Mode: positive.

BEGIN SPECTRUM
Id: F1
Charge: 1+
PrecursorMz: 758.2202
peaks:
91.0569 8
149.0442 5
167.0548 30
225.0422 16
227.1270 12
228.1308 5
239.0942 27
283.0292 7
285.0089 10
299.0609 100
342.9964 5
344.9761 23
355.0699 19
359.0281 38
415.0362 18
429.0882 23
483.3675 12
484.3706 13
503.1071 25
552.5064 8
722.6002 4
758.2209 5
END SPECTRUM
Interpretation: Likely siloxane background ion. (p = 0.95). Retention 9.0 min. Collision energy 35.

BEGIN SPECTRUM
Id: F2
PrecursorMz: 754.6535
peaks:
95.0850 9 [C7H11+]
97.1006 9 [C7H13+]
109.1006 6 [C8H13+]
125.0955 7 [C8H13O+]
239.2360 4 [C16H31O+]
265.2516 5 [C18H33O+]
313.2728 42 [C19H37O3+]
339.2888 38 [C21H39O3+]
455.3727 52 [C27H51O5+]
481.3520 5
481.3882 46 [C29H53O5+]
577.5178 100 [C37H69O4+ (loss of C8H19NO3)]
719.6168 31 [C45H83O6+ (loss of H2O + NH3)]
END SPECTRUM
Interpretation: Best ion formula, uncertain: C45H88NO7+. Retention 9.0 min. Collision energy 35.

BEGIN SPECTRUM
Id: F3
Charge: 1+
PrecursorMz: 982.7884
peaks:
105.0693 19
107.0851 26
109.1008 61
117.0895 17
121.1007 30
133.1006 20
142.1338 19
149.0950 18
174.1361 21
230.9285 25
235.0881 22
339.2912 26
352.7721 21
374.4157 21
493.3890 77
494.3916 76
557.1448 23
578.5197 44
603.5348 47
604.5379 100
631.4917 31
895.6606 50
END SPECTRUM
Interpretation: Low-mass fragments fit 142.1338 C7H16N3+, 133.1006 C10H13+, 121.1007 C9H13+, 109.1008 C8H13+, 107.0851 C8H11+, 105.0693 C8H9+. No formula scored well. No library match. Retention 9.0 min. Collision energy 35.

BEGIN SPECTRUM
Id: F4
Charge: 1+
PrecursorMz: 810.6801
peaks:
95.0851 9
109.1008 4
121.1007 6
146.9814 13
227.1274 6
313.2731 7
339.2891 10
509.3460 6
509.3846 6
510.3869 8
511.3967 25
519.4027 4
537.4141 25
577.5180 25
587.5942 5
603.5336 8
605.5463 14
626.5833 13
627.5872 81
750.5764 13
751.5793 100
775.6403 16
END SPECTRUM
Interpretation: Best ion formula, uncertain: C48H92NO8+. Retention 9.0 min. Collision energy 35.

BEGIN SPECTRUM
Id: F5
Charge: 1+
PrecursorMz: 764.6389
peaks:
95.0849 11 [C7H11+]
109.1005 21 [C8H13+]
155.1058 4 [C9H15O2+]
173.1165 5 [C9H17O3+]
263.2362 4 [C18H31O+]
465.3567 33 [C28H49O5+]
467.3723 54 [C28H51O5+]
491.3724 100 [C30H51O5+]
493.3881 26 [C30H53O5+]
575.5021 68 [C37H67O4+ (loss of C9H19NO3)]
603.5345 8 [C39H71O4+ (loss of C7H15NO3)]
END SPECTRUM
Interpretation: Ion C46H86NO7+, likely [M+NH4]+ of C46H82O7; structure open. Class: Glycerolipids. (p = 0.94). Retention 9.0 min. Collision energy 35.

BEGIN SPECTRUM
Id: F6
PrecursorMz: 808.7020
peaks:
95.0853 5 [C7H11+]
97.1009 10 [C7H13+]
125.0959 11 [C8H13O+]
171.1013 5 [C9H15O3+]
189.1118 9 [C9H17O4+]
227.1274 52 [C12H19O4+]
265.2523 5 [C18H33O+]
339.2893 5 [C21H39O3+]
491.3730 16
509.3831 100 [C30H53O6+]
535.3986 4
603.5339 38 [C39H71O4+]
773.6277 28
END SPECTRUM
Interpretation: Best ion formula, uncertain: C49H94NO7+. The spectrum may be mixed. Retention 9.0 min. Collision energy 35.

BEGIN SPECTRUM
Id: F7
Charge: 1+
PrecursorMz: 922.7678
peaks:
95.0850 30 [C7H11+]
109.1006 20 [C8H13+]
121.1006 15 [C9H13+]
135.1161 11 [C10H15+]
151.1111 12 [C10H15O+]
277.2152 23 [C18H29O2+]
313.2730 18 [C19H37O3+]
339.2890 12 [C21H39O3+]
467.3724 19 [C28H51O5+]
491.3726 24 [C30H51O5+]
493.3877 13 [C30H53O5+]
507.4034 60 [C31H55O5+]
533.4191 69 [C33H57O5+]
575.5015 18 [C37H67O4+]
577.5172 100 [C37H69O4+]
589.4808 46 [C37H65O5+]
607.4906 15 [C37H67O6+]
615.4962 52
633.5035 15
747.6120 22 [C46H83O7+ (loss of C9H21NO2)]
855.7394 22
871.7344 16
END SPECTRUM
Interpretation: Ion C55H104NO9+, likely [M+NH4]+ of C55H100O9; structure open. (p = 0.76). Retention 9.0 min. Collision energy 35.

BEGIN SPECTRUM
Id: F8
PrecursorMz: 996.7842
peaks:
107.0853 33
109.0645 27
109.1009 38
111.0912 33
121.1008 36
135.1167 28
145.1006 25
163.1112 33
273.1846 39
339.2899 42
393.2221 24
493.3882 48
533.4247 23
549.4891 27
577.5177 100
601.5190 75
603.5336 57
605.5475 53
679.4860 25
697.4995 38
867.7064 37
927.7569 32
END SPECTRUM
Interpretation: Low-mass fragments fit 163.1112 C11H15O+, 145.1006 C11H13+, 135.1167 C10H15+, 121.1008 C9H13+, 111.0912 C6H11N2+, 109.1009 C8H13+, 109.0645 C7H9O+, 107.0853 C8H11+. No formula scored well. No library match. Retention 9.0 min. Collision energy 35.

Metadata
Acquired on: Obitrap ID-X Tribrid
Study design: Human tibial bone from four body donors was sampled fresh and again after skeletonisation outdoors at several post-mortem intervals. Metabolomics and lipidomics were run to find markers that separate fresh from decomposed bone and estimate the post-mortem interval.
Sample metadata: method: reversed-phase C18, positive ESI, lipidomics; run type: pooled QC; material: Bone
Project: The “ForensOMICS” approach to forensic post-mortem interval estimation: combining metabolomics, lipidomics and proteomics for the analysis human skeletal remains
